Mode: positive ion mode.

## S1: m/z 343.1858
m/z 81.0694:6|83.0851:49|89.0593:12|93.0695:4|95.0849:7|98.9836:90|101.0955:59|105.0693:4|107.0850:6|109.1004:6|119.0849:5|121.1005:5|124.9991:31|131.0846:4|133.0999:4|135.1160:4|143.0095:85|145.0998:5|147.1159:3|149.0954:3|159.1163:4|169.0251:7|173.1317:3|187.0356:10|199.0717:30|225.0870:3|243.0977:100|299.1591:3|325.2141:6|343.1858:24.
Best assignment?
[M+H]+ of C14H31O7P; a weak lead is bis(2-butoxyethyl) 2-hydroxyethyl phosphate, CCCCOCCOP(=O)(OCCO)OCCOCCCC or something close to it. Class: Organic phosphoric acids and derivatives. RT 549 s.
Peaks:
- 81.0694 C6H9+
- 83.0851 C6H11+
- 89.0593 C4H9O2+
- 95.0849 C7H11+
- 98.9836 H4O4P+
- 101.0955 C6H13O+
- 105.0693 C8H9+
- 107.0850 C8H11+
- 109.1004 C8H13+
- 119.0849 C9H11+
- 121.1005 C9H13+
- 124.9991 C2H6O4P+
- 133.0999 C10H13+
- 143.0095 C2H8O5P+
- 145.0998 C11H13+ loss of C3H19O7P
- 159.1163 C12H15+ loss of C2H17O7P
- 169.0251 C4H10O5P+ loss of C10H22O2
- 187.0356 C4H12O6P+ loss of C10H20O
- 199.0717 C6H16O5P+ loss of C8H16O2
- 243.0977 C8H20O6P+ loss of C6H12O
- 343.1858 precursor
Ranked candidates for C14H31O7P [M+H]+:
- bis(2-butoxyethyl) 2-hydroxyethyl phosphate, CCCCOCCOP(=O)(OCCO)OCCOCCCC, p=37%
- CCCCOCCOCCOP(=O)(O)OCCOCCCC (in silico), p=5%
- something else, p=58%

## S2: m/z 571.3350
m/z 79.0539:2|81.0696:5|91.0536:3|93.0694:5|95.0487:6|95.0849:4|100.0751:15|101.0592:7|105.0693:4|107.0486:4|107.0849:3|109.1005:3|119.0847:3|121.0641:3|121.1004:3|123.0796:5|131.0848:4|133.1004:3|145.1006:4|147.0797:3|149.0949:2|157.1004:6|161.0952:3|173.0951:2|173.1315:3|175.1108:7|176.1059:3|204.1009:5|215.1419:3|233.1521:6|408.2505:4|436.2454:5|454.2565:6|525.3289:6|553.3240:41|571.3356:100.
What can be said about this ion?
Losses from the precursor: H2O to 553.3240, CH2O2 to 525.3289. Tentative formulas, best first: C32H47N2O7+ 0.77. Under C32H47N2O7+: assigned ions: 553.3240 C32H45N2O6+, 525.3289 C31H45N2O5+, 454.2565 C27H36NO5+, 436.2454 C27H34NO4+, 408.2505 C26H34NO3+, 233.1521 C15H21O2+, 215.1419 C15H19O+, 204.1009 C12H14NO2+, 176.1059 C11H14NO+, 175.1108 C12H15O+, 173.1315 C13H17+, 173.0951 C12H13O+, 161.0952 C11H13O+, 157.1004 C12H13+, 149.0949 C10H13O+, 147.0797 C10H11O+, 145.1006 C11H13+, 133.1004 C10H13+, 131.0848 C10H11+, 123.0796 C8H11O+, 121.1004 C9H13+, 121.0641 C8H9O+, 119.0847 C9H11+, 109.1005 C8H13+, 107.0849 C8H11+, 107.0486 C7H7O+, 105.0693 C8H9+, 101.0592 C5H9O2+, 100.0751 C5H10NO+, 95.0849 C7H11+, 95.0487 C6H7O+, 93.0694 C7H9+, 91.0536 C7H7+, 81.0696 C6H9+, 79.0539 C6H7+. RT 546 s.

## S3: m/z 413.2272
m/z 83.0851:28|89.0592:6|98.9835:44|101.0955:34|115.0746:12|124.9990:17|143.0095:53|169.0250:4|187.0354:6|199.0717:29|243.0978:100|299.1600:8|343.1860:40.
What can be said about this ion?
Likely formula C18H37O8P ([M+H]+, ion C18H38O8P+). Class: Organic phosphoric acids and derivatives. RT 547 s.
Peaks:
- 83.0851 C6H11+
- 89.0592 C4H9O2+
- 98.9835 H4O4P+
- 101.0955 C6H13O+
- 115.0746 C6H11O2+
- 124.9990 C2H6O4P+
- 143.0095 C2H8O5P+
- 169.0250 C4H10O5P+
- 187.0354 C4H12O6P+
- 199.0717 C6H16O5P+
- 243.0978 C8H20O6P+ loss of C10H18O2
- 299.1600 C12H28O6P+ loss of C6H10O2
- 343.1860 C14H32O7P+ loss of C4H6O
Ranked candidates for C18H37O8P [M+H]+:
- bis(2-butoxyethyl) 2-(4-oxobutoxy)ethyl phosphate, CCCCOCCOP(=O)(OCCOCCCC)OCCOCCCC=O, p=7%
- CCCCOCCOP(=O)(OCCOCCCC)OCCOCCC(C)=O (in silico), p=7%
- something else, p=86%

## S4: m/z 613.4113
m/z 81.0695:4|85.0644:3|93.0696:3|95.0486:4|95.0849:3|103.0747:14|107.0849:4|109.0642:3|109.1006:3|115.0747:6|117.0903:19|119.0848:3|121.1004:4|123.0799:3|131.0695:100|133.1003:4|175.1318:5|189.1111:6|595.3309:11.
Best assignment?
Likely formula C30H60O12 ([M+H]+, ion C30H61O12+). RT 543 s.
Peaks:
- 81.0695 C6H9+
- 103.0747 C5H11O2+
- 115.0747 C6H11O2+
- 117.0903 C6H13O2+
- 131.0695 C6H11O3+
- 175.1318 C9H19O3+
- 189.1111 C9H17O4+
Ranked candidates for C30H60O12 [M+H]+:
- CC(O)COC(C)COC(C)COC(C)COC(C)COC(C)COC(C)COC(C)COC(C)COC(C)C(=O)O (in silico), p=14%
- CC(O)COC(C)COC(C)COC(C)COC(C)COC(C)COC(C)COC(C)COC(C)COCCC(=O)O, p=12%
- something else, p=74%

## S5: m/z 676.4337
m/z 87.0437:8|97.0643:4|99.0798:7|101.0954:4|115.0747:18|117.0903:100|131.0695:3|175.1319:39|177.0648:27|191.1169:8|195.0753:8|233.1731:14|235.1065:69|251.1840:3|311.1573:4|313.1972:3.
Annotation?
Small ions: 117.0903 C6H13O2+, 115.0747 C6H11O2+, 99.0798 C6H11O+, 87.0437 C4H7O2+. RT 542 s.

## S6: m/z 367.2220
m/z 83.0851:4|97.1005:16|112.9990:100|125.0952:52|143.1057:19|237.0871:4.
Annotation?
Ion formula probably C17H36O6P+. RT 547 s.
Peaks:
- 83.0851 C6H11+
- 97.1005 C7H13+
- 112.9990 CH6O4P+
- 125.0952 C8H13O+
- 143.1057 C8H15O2+

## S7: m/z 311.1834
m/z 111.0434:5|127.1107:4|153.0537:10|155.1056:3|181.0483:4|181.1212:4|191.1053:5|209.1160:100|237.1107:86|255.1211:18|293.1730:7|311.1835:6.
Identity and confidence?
Likely formula C17H26O5 ([M+H]+, ion C17H27O5+). RT 541 s.
Peaks:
- 111.0434 C6H7O2+
- 153.0537 C8H9O3+ loss of C9H18O2
- 181.0483 C9H9O4+ loss of C8H18O
- 191.1053 C12H15O2+ loss of C5H12O3
- 209.1160 C12H17O3+ loss of C5H10O2
- 237.1107 C13H17O4+ loss of C4H10O
- 255.1211 C13H19O5+ loss of C4H8
- 293.1730 C17H25O4+ loss of H2O
- 311.1835 precursor

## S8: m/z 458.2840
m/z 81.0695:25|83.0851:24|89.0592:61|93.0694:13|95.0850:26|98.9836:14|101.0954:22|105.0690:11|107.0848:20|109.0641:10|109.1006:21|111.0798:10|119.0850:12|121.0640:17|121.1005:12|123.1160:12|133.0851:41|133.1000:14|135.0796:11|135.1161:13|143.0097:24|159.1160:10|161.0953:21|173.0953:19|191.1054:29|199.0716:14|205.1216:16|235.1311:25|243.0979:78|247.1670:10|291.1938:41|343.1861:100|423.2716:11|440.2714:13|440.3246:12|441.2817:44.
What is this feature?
Small ions: 159.1160 C12H15+, 135.1161 C10H15+, 135.0796 C9H11O+, 133.1000 C10H13+, 133.0851 C6H13O3+, 123.1160 C9H15+, 121.1005 C9H13+, 121.0640 C8H9O+, 119.0850 C9H11+, 111.0798 C7H11O+, 109.1006 C8H13+, 109.0641 C7H9O+, 107.0848 C8H11+, 105.0690 C8H9+, 101.0954 C6H13O+, 95.0850 C7H11+, 93.0694 C7H9+, 89.0592 C4H9O2+, 83.0851 C6H11+, 81.0695 C6H9+. Tentative formulas, best first: C20H45NO8P+ 0.41. RT 551 s.

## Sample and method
Source given for the study: environmental samples
Mass spectrometer: Q Exactive
Preparation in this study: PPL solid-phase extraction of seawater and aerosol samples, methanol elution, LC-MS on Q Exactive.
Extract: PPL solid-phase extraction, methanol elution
Time: bloom 2B
Dataset: IIN - MART2018 Sea Spray Aerosol
Accession: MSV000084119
